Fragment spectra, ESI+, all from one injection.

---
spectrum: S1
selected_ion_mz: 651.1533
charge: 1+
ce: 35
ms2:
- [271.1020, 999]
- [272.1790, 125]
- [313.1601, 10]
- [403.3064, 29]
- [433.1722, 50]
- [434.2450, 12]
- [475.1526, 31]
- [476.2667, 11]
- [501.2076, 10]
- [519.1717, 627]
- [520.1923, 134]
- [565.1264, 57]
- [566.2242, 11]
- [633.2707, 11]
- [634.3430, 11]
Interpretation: Composition C29H31O17+; not identified further. A better scan would help confirm this. Retention time: 54.1 min.

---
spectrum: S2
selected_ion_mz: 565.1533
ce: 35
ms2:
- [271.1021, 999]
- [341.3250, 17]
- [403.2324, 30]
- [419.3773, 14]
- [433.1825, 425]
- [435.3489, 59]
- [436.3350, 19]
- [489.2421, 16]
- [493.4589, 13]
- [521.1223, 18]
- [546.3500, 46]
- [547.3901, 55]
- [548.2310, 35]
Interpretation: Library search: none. Formula candidates: C19H34O17P+ 0.28. Retention time: 54.2 min.

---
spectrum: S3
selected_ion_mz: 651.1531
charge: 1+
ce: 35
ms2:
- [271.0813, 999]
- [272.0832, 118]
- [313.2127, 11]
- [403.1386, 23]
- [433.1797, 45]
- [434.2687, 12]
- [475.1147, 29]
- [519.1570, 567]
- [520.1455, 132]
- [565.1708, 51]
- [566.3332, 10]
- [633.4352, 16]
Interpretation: Composition C29H31O17+; not identified further. A better scan would help confirm this. Retention time: 54.3 min.

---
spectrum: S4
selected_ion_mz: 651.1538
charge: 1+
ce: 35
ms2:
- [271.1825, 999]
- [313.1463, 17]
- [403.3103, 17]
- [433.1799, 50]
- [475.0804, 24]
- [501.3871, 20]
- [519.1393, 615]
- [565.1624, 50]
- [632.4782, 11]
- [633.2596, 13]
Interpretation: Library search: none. Formula candidates: C23H32N4O16P+ 0.13. Retention time: 54.5 min.

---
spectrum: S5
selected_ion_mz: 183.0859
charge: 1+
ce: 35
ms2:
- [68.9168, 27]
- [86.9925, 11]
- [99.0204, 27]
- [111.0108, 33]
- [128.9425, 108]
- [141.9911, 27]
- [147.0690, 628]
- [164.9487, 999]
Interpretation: Best ion formula, uncertain: C6H15O6+. Some main peaks are unassigned, so the spectrum may be mixed. The spectrum may be mixed. Retention time: 54.7 min.

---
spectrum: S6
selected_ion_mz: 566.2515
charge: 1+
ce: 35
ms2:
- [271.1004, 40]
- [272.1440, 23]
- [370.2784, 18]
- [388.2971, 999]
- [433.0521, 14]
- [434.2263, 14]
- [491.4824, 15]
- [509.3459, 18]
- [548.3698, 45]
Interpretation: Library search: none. Formula candidates: C28H41NO9P+ 0.34. Retention time: 54.8 min.

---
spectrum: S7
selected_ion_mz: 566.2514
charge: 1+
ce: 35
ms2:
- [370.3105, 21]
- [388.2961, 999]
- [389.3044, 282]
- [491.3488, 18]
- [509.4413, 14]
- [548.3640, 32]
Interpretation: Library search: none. Formula candidates: C28H41NO9P+ 0.31. Retention time: 54.8 min.

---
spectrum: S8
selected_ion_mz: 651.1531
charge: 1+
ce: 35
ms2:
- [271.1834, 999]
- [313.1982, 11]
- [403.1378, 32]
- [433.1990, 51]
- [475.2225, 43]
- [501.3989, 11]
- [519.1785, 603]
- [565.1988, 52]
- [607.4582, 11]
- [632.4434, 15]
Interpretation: Composition C29H31O17+; not identified further. A better scan would help confirm this. Some main peaks are unassigned, so the spectrum may be mixed. Retention time: 55.0 min.

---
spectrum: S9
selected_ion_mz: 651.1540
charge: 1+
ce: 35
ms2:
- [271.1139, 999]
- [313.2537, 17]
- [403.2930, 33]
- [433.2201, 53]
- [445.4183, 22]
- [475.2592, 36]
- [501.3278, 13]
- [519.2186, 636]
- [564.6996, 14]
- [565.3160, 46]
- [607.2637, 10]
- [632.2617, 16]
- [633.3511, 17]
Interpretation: Composition C29H31O17+; not identified further. A better scan would help confirm this. Retention time: 55.1 min.

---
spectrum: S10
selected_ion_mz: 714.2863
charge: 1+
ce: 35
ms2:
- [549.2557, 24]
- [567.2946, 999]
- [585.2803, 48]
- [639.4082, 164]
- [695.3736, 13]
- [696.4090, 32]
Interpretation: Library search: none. Formula candidates: C35H44N3O13+ 0.09. Retention time: 55.2 min.

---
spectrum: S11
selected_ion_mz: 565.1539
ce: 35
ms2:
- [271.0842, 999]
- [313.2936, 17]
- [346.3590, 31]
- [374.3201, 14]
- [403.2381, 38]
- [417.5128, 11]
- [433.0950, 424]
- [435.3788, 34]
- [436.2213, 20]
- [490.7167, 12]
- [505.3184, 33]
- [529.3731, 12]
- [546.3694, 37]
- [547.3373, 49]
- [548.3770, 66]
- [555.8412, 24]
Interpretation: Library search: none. Formula candidates: C30H29O9S+ 0.10. Retention time: 55.4 min.

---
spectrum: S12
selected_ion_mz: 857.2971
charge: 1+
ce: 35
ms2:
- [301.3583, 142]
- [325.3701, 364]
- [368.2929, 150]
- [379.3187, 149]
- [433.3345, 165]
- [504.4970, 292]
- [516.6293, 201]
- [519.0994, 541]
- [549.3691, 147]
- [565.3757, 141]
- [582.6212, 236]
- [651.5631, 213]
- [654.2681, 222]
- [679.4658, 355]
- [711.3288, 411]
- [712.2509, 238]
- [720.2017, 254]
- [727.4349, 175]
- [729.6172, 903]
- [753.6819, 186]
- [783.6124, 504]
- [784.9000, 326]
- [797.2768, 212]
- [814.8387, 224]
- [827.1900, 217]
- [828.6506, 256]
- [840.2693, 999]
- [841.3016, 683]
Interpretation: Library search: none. Formula: undetermined. Precursor loses NH3 to 840.2693, C2H4O2 to 797.2768. Retention time: 55.5 min.

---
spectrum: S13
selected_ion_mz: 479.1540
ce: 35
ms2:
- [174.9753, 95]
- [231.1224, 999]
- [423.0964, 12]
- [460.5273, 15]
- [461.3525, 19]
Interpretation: Best ion formula, uncertain: C23H27O11+. A better scan would help confirm this. Retention time: 56.2 min.

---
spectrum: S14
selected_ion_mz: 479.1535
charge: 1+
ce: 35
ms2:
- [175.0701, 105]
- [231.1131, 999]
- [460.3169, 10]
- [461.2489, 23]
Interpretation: Best ion formula, uncertain: C23H27O11+. A better scan would help confirm this. Some main peaks are unassigned, so the spectrum may be mixed. Retention time: 56.2 min.

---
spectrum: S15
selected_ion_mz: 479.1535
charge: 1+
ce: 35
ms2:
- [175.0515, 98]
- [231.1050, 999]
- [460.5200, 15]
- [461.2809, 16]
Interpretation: Best ion formula, uncertain: C23H27O11+. A better scan would help confirm this. Some main peaks are unassigned, so the spectrum may be mixed. Retention time: 56.2 min.

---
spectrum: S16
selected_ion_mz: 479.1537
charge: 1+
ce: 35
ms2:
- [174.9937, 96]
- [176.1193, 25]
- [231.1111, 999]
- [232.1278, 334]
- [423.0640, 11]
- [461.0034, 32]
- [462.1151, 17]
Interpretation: Best ion formula, uncertain: C23H27O11+. A better scan would help confirm this. Some main peaks are unassigned, so the spectrum may be mixed. Retention time: 56.2 min.

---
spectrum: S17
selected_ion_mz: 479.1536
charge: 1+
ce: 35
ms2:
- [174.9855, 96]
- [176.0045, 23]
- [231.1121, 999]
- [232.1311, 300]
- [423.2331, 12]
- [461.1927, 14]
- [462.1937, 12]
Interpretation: Best ion formula, uncertain: C23H27O11+. A better scan would help confirm this. Some main peaks are unassigned, so the spectrum may be mixed. Retention time: 56.3 min.

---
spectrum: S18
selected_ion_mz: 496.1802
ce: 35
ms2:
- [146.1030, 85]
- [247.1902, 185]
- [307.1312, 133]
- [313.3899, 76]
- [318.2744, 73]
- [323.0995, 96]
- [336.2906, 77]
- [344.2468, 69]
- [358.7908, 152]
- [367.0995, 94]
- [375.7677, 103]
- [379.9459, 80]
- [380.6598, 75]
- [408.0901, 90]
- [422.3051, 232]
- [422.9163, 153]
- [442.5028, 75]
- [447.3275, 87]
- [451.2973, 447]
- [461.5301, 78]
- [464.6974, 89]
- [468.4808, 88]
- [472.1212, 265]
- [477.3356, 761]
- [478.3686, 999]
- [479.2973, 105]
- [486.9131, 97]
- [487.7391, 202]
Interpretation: Best ion formula, uncertain: C23H30NO11+. This ion alone may not settle the call. Some main peaks are unassigned, so the spectrum may be mixed. Retention time: 56.4 min.

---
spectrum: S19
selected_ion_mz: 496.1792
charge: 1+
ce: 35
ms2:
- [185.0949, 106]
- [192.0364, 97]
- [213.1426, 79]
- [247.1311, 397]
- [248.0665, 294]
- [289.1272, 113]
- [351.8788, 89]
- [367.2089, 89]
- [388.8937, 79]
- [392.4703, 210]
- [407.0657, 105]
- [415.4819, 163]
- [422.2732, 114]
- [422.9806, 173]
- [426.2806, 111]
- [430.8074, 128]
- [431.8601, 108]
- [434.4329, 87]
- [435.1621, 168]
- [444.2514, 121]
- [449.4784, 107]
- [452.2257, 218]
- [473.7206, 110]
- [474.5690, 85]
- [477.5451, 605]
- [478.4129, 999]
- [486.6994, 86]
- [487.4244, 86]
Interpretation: Best ion formula, uncertain: C23H30NO11+. This ion alone may not settle the call. Some main peaks are unassigned, so the spectrum may be mixed. Retention time: 56.4 min.

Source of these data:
Listed for the study as a whole: Petroselinum crispum, blank sample
Instrument: LTQ-FT (Thermo Fisher Scientific)
This injection: tissue: root; cultivar: Paramount; organism: Petroselinum crispum
Title: LC-MS analysis of parsley
